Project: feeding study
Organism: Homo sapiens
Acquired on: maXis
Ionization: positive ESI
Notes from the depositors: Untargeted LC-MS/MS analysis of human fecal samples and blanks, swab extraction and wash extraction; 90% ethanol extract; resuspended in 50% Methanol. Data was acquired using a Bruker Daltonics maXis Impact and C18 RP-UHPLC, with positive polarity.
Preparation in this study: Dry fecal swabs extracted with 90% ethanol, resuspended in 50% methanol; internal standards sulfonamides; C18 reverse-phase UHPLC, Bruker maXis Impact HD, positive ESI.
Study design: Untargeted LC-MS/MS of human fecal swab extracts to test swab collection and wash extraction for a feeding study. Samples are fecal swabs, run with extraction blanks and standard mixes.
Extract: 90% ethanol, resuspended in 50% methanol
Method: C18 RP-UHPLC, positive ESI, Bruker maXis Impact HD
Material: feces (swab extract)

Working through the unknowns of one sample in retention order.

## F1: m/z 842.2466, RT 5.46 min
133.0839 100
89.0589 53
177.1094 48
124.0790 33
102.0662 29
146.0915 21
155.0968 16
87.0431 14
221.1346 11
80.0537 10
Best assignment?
Fragments with one fitting formula: 146.0915 C5H12N3O2+, 89.0589 C4H9O2+, 87.0431 C4H7O2+.

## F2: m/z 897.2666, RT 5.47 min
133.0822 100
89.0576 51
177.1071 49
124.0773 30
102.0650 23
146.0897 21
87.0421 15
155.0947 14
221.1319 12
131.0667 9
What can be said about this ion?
Fragments with one fitting formula: 124.0773 C7H10NO+, 102.0650 C3H8N3O+.

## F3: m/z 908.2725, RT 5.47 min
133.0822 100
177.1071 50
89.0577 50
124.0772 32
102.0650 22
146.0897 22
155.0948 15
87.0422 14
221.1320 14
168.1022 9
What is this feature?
Fragments with one fitting formula: 124.0772 C7H10NO+, 102.0650 C3H8N3O+.

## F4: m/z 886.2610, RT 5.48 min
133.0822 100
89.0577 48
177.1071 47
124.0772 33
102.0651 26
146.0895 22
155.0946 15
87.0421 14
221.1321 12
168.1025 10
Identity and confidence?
Fragments with one fitting formula: 124.0772 C7H10NO+, 102.0651 C3H8N3O+.

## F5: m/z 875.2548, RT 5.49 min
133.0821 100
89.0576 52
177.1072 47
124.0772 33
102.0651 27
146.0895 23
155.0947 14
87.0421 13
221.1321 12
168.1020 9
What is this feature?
Fragments with one fitting formula: 124.0772 C7H10NO+, 102.0651 C3H8N3O+.

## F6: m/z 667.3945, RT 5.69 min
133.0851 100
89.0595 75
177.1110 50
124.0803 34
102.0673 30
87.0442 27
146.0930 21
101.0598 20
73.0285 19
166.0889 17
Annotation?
Fragments with one fitting formula: 89.0595 C4H9O2+, 87.0442 C4H7O2+, 73.0285 C3H5O2+.

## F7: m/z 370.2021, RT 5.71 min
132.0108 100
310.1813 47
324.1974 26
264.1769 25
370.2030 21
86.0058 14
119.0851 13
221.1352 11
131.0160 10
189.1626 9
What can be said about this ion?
C19H32NO4S+; most likely C19H31NO4S as [M+H]+. No structure assigned.
Assigned peaks: 86.0058: C3H4NS+; 119.0851: C9H11+; 131.0160: C5H7O2S+; 132.0108: C4H6NO2S+; 189.1626: C14H21+; 221.1352: C14H21S+; 324.1974: C18H30NO2S+ loss of CH2O2; 370.2030: precursor

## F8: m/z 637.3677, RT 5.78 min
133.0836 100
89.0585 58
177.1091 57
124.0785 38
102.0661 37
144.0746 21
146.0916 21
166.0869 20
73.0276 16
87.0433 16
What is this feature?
Fragments with one fitting formula: 146.0916 C5H12N3O2+, 89.0585 C4H9O2+, 87.0433 C4H7O2+, 73.0276 C3H5O2+.

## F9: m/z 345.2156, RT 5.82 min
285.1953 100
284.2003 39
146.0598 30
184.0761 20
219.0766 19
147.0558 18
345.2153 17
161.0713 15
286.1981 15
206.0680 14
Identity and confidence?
C20H29N2O3+; most likely C20H28N2O3 as [M+H]+. No structure assigned.
Assigned peaks: 146.0598: C9H8NO+; 147.0558: C8H7N2O+; 161.0713: C9H9N2O+; 184.0761: C12H10NO+; 219.0766: C11H11N2O3+; 284.2003: C19H26NO+ loss of CH3NO2; 285.1953: C18H25N2O+ loss of C2H4O2; 345.2153: precursor

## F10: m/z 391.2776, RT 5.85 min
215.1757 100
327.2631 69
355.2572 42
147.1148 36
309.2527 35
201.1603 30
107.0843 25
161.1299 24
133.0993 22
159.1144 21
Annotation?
Precursor loses 2 H2O to 355.2572, CH2O2 + H2O to 327.2631.

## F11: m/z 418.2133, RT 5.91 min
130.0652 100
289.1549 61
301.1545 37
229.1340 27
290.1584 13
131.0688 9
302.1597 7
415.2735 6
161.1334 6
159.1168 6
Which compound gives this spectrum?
C25H28N3O3+; most likely C25H27N3O3 as [M+H]+. No structure assigned.
Assigned peaks: 130.0652: C9H8N+; 159.1168: C12H15+; 161.1334: C12H17+; 229.1340: C14H17N2O+; 289.1549: C16H21N2O3+; 301.1545: C17H21N2O3+

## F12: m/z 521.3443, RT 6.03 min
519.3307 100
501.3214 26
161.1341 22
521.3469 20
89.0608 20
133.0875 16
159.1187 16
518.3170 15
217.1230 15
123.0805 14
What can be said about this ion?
Best ion formula, uncertain: C30H50O5P+. A better scan would help confirm this.

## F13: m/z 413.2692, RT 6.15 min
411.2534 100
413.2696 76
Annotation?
Best ion formula, uncertain: C24H38NaO4+. A better scan would help confirm this.

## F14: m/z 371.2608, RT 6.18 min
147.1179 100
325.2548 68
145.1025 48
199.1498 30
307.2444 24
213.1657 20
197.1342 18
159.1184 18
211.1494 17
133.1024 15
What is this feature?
Best ion formula, uncertain: C24H35O3+. A better scan would help confirm this.
Assigned peaks: 133.1024: C10H13+; 145.1025: C11H13+; 147.1179: C11H15+; 159.1184: C12H15+; 197.1342: C15H17+; 199.1498: C15H19+; 211.1494: C16H19+; 213.1657: C16H21+; 307.2444: C23H31+ loss of CH2O2 + H2O; 325.2548: C23H33O+ loss of CH2O2

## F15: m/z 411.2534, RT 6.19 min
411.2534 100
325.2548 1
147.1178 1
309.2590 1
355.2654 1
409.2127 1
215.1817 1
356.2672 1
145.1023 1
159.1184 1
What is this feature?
Tentatively 3,12-Diketocholanic acid, CC(CCC(=O)O)C1CCC2C3CCC4CC(=O)CCC4(C)C3CC(=O)C12C (C24H36O4, [M+Na]+).
Ranked candidates for C24H36O4 [M+Na]+: 3,12-Diketocholanic acid, CC(CCC(=O)O)C1CCC2C3CCC4CC(=O)CCC4(C)C3CC(=O)C12C: 0.56; other: 0.44
Assigned peaks: 145.1023: C11H13+; 147.1178: C11H15+; 159.1184: C12H15+; 215.1817: C16H23+; 309.2590: C23H33+; 325.2548: C23H33O+ loss of CH3NaO3; 411.2534: precursor

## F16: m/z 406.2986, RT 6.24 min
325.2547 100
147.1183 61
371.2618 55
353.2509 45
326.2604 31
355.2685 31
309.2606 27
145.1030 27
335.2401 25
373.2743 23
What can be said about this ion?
Precursor loses H2O + NH3 to 371.2618. Formula candidates: C21H44NO4S+ (81% of fragment height); C24H40NO4+ (83% of fragment height). If C21H44NO4S+: assigned ions: 371.2618 C21H39O3S+, 353.2509 C21H37O2S+, 335.2401 C21H35OS+, 325.2547 C20H37OS+, 309.2606 C20H37S+, 147.1183 C11H15+.

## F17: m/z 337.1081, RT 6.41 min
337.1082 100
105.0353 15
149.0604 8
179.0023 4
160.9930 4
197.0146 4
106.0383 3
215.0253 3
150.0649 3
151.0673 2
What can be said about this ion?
The ion is C18H18NaO5+.

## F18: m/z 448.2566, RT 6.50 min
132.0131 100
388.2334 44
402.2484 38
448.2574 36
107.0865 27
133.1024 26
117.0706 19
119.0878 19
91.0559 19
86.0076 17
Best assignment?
Precursor loses C2H4O2 to 388.2334. Fragments with one fitting formula: 133.1024 C10H13+, 117.0706 C9H9+, 107.0865 C8H11+.

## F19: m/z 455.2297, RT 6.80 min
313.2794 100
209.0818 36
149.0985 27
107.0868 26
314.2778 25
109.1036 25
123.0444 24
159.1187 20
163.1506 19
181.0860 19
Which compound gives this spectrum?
Fragments with one fitting formula: 107.0868 C8H11+.

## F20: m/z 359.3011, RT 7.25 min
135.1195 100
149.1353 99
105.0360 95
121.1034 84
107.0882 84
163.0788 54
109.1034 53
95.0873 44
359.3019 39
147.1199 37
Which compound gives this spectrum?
Unassigned.

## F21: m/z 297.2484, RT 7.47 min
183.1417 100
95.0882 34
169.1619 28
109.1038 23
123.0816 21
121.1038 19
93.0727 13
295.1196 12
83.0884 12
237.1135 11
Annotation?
No confident match or formula.

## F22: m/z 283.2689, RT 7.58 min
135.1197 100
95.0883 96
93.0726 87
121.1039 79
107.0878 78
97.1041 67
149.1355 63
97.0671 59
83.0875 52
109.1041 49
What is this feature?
Not annotated.

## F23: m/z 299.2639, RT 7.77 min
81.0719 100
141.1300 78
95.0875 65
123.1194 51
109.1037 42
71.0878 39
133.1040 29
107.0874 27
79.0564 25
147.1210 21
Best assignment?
No annotation.

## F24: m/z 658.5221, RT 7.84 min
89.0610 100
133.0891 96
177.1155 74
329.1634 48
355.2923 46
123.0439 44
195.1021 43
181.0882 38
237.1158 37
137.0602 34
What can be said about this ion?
Fragments with one fitting formula: 89.0610 C4H9O2+.

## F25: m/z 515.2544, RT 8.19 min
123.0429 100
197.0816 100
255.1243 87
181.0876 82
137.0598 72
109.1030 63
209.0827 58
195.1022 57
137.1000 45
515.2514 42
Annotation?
Unknown.

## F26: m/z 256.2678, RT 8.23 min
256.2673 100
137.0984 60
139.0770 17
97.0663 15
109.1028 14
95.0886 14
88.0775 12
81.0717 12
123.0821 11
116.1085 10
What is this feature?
Unknown.

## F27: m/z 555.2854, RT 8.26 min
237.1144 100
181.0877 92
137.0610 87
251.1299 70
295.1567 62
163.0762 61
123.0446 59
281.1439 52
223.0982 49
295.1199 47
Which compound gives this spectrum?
Formula candidates: C25H47O11S+ (91% of fragment height).

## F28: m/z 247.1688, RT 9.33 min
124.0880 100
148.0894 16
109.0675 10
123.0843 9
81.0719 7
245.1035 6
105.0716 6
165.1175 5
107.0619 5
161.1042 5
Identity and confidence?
The ion is C12H19N6+. A better scan would help confirm this.
Assigned peaks: 107.0619: C6H7N2+; 124.0880: C6H10N3+

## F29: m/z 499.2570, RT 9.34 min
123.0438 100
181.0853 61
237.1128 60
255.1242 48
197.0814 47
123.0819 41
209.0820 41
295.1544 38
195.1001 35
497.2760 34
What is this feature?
Fragments with one fitting formula: 123.0819 C8H11O+.

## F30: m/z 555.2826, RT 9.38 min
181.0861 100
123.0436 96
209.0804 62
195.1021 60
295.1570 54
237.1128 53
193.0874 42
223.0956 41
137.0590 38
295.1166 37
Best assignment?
Formula candidates: C28H43O11+ (96% of fragment height).
